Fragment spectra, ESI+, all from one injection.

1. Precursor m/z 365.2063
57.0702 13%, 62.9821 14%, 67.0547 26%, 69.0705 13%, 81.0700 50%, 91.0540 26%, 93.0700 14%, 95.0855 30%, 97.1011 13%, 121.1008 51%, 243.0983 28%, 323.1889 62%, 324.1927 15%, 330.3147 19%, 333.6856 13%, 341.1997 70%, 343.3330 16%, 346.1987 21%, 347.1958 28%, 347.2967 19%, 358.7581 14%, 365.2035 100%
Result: Losses from the precursor: H2O to 347.1958. Fragments with one fitting formula: 121.1008 C9H13+, 97.1011 C7H13+, 95.0855 C7H11+, 93.0700 C7H9+, 91.0540 C7H7+, 81.0700 C6H9+, 69.0705 C5H9+, 67.0547 C5H7+, 57.0702 C4H9+. Often a marker: 91.0540 (benzyl or tropylium); isomers are possible. Retention time: 6.6 min.

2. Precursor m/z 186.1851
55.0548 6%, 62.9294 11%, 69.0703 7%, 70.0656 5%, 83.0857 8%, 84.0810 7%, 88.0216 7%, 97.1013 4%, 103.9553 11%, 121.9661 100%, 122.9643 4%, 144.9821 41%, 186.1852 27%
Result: Composition C11H24NO+; not identified further. Possibly formed in the source. Some main peaks are unassigned, so the spectrum may be mixed. Retention time: 6.6 min.

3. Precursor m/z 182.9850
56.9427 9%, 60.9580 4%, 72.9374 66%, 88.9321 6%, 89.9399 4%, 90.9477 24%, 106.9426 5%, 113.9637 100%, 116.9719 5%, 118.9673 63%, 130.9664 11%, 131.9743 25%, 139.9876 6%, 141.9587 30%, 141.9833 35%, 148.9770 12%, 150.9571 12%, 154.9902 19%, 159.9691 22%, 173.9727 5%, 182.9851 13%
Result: Likely inorganic or metal-containing ion. Retention time: 6.6 min.

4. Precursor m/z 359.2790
55.0547 6% C4H7+, 57.0340 100% C3H5O+, 57.0704 56% C4H9+, 67.0546 14% C5H7+, 69.0702 19% C5H9+, 71.0858 46% C5H11+, 75.0443 93% C3H7O2+, 81.0701 25% C6H9+, 83.0857 14% C6H11+, 85.1012 31% C6H13+, 87.0442 6% C4H7O2+, 95.0855 51% C7H11+, 97.1012 13% C7H13+, 109.1012 29% C8H13+, 111.1167 10% C8H15+, 123.1168 15% C9H15+, 131.0702 30% C6H11O3+, 137.1321 6% C10H17+, 211.2055 27% C14H27O+, 285.2425 5% C17H33O3+, 359.2807 7% C20H39O5+ (precursor)
Result: Composition C20H39O5+; not identified further. Retention time: 6.7 min.
Structure candidates, most likely first: [3-(2,3-dihydroxypropoxy)-2-hydroxypropyl] tetradecanoate, CCCCCCCCCCCCCC(=O)OCC(O)COCC(O)CO as [M+H-H2O]+ (0.27); CCCCCCCCCCCCCC(=O)OC(CO)COCC(O)CO as [M+H-H2O]+ (0.06); 2,3-dihydroxypropyl 2-tetradecyloxirane-2-carboxylate, CCCCCCCCCCCCCCC1(C(=O)OCC(O)CO)CO1 as [M+H]+ (0.04); none of these (0.63)

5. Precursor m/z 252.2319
55.0547 17% C4H7+, 57.0704 23% C4H9+, 67.0546 39% C5H7+, 69.0702 48% C5H9+, 71.0859 10% C5H11+, 81.0700 65% C6H9+, 83.0856 37% C6H11+, 93.0701 14% C7H9+, 95.0855 100% C7H11+, 97.1011 30% C7H13+, 100.0760 11% C5H10NO+, 107.0857 14% C8H11+, 109.1012 58% C8H13+, 111.1169 12% C8H15+, 114.0914 14% C6H12NO+, 119.0856 11% C9H11+, 121.1010 21% C9H13+, 123.1169 35% C9H15+, 133.1012 24% C10H13+, 135.1168 25% C10H15+, 137.1325 27% C10H17+, 147.1170 20%, 151.1481 17% C11H19+, 161.1324 20%, 175.1481 10% C13H19+, 217.1951 71% C16H25+, 235.2054 64% C16H27O+, 252.2320 61% C16H30NO+ (precursor)
Result: A weak lead: FA 16:2 amide, C16H29NO, [M+H]+. Retention time: 6.7 min.

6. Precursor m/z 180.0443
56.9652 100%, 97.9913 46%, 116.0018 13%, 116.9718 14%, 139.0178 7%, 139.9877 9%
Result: Reads as calcium adduct ion (CaC6H10N3O+). Retention time: 6.7 min.

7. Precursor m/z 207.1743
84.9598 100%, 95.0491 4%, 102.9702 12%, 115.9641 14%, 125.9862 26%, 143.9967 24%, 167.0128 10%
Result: Ion formula probably C14H23O+. A better scan would help confirm this. Some main peaks are unassigned, so the spectrum may be mixed. Retention time: 6.7 min.

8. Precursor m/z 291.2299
67.0545 6% C5H7+, 69.0701 2% C5H9+, 75.0884 2%, 79.0543 3% C6H7+, 79.0586 3%, 81.0699 6% C6H9+, 84.9597 4%, 91.0540 5% C7H7+, 93.0699 11% C7H9+, 95.0852 12% C7H11+, 107.0854 5% C8H11+, 109.1010 4% C8H13+, 119.0856 4% C9H11+, 121.1008 4% C9H13+, 133.9690 3%, 135.1166 11% C10H15+, 147.1179 4%, 227.0953 19%, 245.1064 6%, 250.1112 4%, 268.7575 3%, 269.0557 11%, 291.2291 100% C17H32NaO2+ (precursor)
Result: Ion formula probably C17H32NaO2+. Retention time: 6.7 min.

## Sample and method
Organism or sample type: Mus musculus
Acquired on: Q Exactive
Study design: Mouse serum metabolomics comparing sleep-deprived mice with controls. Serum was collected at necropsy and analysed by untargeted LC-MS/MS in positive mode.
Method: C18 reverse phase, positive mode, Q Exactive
Strain: C57BL/6N
Material: serum
Treatment: control (no sleep deprivation)
Extract: methanol-water (4:1)
Health: healthy
Dataset: ONR Primary - plasma
